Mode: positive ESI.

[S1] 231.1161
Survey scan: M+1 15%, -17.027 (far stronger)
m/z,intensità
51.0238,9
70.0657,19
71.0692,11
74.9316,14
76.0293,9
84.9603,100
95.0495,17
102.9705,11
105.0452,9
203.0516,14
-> The ion is C10H19N2O2S+. This scan alone may not settle the call. Much of the strong signal is not assigned to this ion. Retention time: 1.4 min. Collision energy 50.

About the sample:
MS platform: Thermo Q Exactive HF hybrid Orbitrap
Sample: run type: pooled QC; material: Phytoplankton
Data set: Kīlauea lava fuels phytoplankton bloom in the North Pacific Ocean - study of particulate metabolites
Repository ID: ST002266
